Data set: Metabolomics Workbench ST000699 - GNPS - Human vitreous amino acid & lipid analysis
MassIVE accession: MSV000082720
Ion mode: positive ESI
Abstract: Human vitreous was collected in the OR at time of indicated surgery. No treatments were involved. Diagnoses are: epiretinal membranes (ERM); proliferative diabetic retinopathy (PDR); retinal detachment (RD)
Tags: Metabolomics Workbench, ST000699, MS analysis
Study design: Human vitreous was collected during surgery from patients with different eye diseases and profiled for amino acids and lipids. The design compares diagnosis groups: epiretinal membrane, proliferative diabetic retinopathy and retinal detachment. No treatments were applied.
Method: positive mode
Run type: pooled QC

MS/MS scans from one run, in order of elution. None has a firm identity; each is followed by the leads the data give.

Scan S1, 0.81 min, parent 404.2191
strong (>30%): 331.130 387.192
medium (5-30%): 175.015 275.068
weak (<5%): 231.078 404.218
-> Likely metal adduct ion.

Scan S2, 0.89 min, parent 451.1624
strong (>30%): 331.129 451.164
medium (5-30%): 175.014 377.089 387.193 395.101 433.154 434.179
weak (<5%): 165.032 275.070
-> Candidate ion formulas, none certain: C21H28N2O7P+ (score 0.52, explains 86%). The first would be C21H27N2O7P as [M+H]+. Assuming C21H28N2O7P+: fragments: 433.154 C21H26N2O6P+, 395.101 C17H20N2O7P+, 377.089 C17H18N2O6P+, 275.070 C18H11O3+, 165.032 C5H10O4P+. Neutral losses: H2O to 433.154, C4H8 to 395.101.

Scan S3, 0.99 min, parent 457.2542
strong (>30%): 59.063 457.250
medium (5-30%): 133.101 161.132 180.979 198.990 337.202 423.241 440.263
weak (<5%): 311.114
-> Fragments with one fitting formula: 133.101 C10H13+.

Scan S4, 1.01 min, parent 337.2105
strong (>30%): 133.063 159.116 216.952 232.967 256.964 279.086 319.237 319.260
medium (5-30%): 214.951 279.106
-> Fragments with one fitting formula: 159.116 C12H15+.

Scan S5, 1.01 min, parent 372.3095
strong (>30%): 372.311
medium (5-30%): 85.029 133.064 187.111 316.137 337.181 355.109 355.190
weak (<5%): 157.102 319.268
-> Ion formula C21H42NO4+; adduct and structure open.

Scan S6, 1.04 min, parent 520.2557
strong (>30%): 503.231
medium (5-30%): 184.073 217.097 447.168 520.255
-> Candidate ion formulas, none certain: C28H39KN3O4+ (score 0.85, explains 86%). The first would be C28H39N3O4 as [M+K]+. Assuming C28H39KN3O4+: assigned ions: 503.231 C28H36KN2O4+, 447.168 C24H28KN2O4+, 217.097 C12H13N2O2+. Neutral losses: NH3 to 503.231.

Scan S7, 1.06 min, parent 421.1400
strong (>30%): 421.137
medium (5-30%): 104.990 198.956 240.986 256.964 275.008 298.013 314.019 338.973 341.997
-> Tentative composition C23H26KO5+. This ion alone may not settle the call.

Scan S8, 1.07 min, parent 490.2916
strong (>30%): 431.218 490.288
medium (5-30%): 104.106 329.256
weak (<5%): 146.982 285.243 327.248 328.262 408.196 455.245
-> A weak lead: LPC 14:0, C22H46NO7P, [M+Na]+.
Annotated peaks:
490.288 = precursor
431.218 = C19H37NaO7P+
285.243 = C17H33O3+
146.982 = C2H5NaO4P+
104.106 = C5H14NO+

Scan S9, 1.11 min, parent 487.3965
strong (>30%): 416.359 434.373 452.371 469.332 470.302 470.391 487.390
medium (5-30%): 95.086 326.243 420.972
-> Fragments with one fitting formula: 95.086 C7H11+.

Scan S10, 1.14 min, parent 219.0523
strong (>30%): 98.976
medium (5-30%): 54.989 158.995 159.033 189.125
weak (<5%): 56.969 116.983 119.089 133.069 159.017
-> Likely metal adduct ion.

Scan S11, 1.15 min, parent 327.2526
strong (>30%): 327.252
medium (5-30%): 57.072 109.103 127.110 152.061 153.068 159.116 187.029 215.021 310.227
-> Tentative composition C19H35O4+. May be an in-source fragment.

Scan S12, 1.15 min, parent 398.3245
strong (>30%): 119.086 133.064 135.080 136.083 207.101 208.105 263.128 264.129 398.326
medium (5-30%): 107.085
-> Tentative composition C23H44NO4+.

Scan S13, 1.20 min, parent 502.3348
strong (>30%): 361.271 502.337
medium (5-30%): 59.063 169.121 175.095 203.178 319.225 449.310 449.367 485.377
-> Tentative composition C26H48NO8+. The call may need more than this one scan.

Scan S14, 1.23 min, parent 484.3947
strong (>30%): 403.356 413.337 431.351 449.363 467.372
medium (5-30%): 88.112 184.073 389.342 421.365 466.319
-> Tentative composition C28H54NO5+.
Annotated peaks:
467.372 = C28H51O5+
449.363 = C28H49O4+
431.351 = C28H47O3+
403.356 = C27H47O2+
389.342 = C26H45O2+
184.073 = C9H12O4+•

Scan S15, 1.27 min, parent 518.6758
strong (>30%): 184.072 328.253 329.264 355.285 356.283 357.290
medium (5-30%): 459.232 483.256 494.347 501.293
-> Unknown.

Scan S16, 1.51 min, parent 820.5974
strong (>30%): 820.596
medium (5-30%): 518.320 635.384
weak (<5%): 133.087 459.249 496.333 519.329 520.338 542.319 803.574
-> Tentative composition C40H86NO15+. The call may need more than this one scan.
Annotated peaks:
820.596 = precursor
803.574 = C40H83O15+
635.384 = C28H59O15+
518.320 = C22H48NO12+
133.087 = C6H13O3+

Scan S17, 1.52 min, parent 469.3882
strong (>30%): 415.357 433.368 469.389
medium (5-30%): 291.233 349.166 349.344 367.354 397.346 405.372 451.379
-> Ion C28H53O5+, likely [M+H]+ of C28H52O5; structure open.
Annotated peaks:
469.389 = precursor
451.379 = C28H51O4+
433.368 = C28H49O3+
415.357 = C28H47O2+
405.372 = C27H49O2+
397.346 = C28H45O+

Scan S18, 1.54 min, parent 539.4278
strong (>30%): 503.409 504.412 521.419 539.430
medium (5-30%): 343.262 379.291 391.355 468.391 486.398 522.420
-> Neutral losses: H2O to 521.419, 2 H2O to 503.409.

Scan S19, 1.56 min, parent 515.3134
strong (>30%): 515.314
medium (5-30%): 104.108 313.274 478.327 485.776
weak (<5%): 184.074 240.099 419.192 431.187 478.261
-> Fragments with one fitting formula: 104.108 C5H14NO+. Commonly read as 104.108 (choline), though other structures fit.

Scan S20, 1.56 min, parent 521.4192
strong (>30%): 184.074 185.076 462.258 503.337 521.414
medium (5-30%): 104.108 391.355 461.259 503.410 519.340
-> Neutral losses: H2O to 503.410. Fragments with one fitting formula: 104.108 C5H14NO+. Commonly read as 104.108 (choline), though other structures fit.

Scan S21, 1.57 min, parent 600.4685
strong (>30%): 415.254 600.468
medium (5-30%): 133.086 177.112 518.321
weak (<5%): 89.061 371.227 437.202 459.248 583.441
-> Tentatively Polidocanol, CCCCCCCCCCCCOCCOCCOCCOCCOCCOCCOCCOCCOCCO or a related isomer (C30H62O10, [M+NH4]+).
Candidates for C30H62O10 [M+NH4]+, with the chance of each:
Polidocanol, CCCCCCCCCCCCOCCOCCOCCOCCOCCOCCOCCOCCOCCO, p=0.66
CCCCCCCCCCC(C)OCCOCCOCCOCCOCCOCCOCCOCCOCCO (in silico), p=0.03
none of these, p=0.31
Annotated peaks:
600.468 = precursor
583.441 = C30H63O10+
415.254 = C18H39O10+
371.227 = C16H35O9+
177.112 = C8H17O4+
133.086 = C6H13O3+
89.061 = C4H9O2+

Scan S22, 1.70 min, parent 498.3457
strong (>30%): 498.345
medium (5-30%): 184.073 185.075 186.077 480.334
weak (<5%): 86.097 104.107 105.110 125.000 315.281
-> Tentative composition C24H51NO7P+. The selected precursor is its M+2 isotope peak.

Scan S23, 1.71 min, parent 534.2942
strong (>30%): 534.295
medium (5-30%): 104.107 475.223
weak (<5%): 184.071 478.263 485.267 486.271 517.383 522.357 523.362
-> Neutral losses: C3H9N to 475.223. Fragments with one fitting formula: 104.107 C5H14NO+. Commonly read as 104.107 (choline), though other structures fit.

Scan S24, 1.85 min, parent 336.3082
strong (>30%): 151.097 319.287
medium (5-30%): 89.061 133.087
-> Likely Triethylene Glycol Monododecyl Ether, CCCCCCCCCCCCOCCOCCOCCO or a close isomer (C18H38O4, [M+NH4]+).
Candidates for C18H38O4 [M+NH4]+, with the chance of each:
Triethylene Glycol Monododecyl Ether, CCCCCCCCCCCCOCCOCCOCCO, p=0.70
2-[2-[2-(10-methylundecoxy)ethoxy]ethoxy]ethanol, CC(C)CCCCCCCCCOCCOCCOCCO, p=0.06
2-[2-[2-(3-methylundecoxy)ethoxy]ethoxy]ethanol, CCCCCCCCC(C)CCOCCOCCOCCO, p=0.05
2-[2-[2-(9-methylundecoxy)ethoxy]ethoxy]ethanol, CCC(C)CCCCCCCCOCCOCCOCCO, p=0.04
2-[2-[2-(5-methylundecoxy)ethoxy]ethoxy]ethanol, CCCCCCC(C)CCCCOCCOCCOCCO, p=0.03
none of these, p=0.12
Annotated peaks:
319.287 = C18H39O4+
151.097 = C6H15O4+

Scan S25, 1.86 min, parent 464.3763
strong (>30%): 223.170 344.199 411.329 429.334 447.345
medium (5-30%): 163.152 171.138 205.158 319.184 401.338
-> Unassigned.

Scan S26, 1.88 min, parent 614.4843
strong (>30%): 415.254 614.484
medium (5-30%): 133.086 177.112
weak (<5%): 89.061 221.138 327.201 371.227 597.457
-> Ion C31H68NO10+, likely [M+NH4]+ of C31H64O10; structure open.
Candidates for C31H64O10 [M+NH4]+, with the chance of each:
CCCCCCCCCCCCCOCCOCCOCCOCCOCCOCCOCCOCCOCCO, p=0.05
CCCCCCCC(CCCCC)OCCOCCOCCOCCOCCOCCOCCOCCOCCO, p=0.05
CCCCCCCCCCCC(C)OCCOCCOCCOCCOCCOCCOCCOCCOCCO (in silico), p=0.03
none of these, p=0.87
Annotated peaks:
614.484 = precursor
597.457 = C31H65O10+
415.254 = C18H39O10+
371.227 = C16H35O9+
221.138 = C10H21O5+
177.112 = C8H17O4+
133.086 = C6H13O3+
89.061 = C4H9O2+

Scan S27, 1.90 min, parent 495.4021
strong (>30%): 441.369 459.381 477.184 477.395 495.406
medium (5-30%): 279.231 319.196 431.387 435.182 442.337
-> Tentative composition C30H55O5+.
Annotated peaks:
495.406 = precursor
477.395 = C30H53O4+
459.381 = C30H51O3+
431.387 = C29H51O2+
279.231 = C18H31O2+

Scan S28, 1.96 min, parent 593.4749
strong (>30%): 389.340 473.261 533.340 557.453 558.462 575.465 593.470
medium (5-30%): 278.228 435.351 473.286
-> Tentative composition C36H65O6+.

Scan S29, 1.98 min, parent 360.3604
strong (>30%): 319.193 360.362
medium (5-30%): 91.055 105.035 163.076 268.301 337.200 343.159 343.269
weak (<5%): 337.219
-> Ion formula C25H46N+; adduct and structure open.

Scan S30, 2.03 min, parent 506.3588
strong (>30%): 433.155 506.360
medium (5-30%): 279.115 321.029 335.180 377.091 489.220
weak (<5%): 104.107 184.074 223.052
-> Tentative composition C26H53NO6P+.
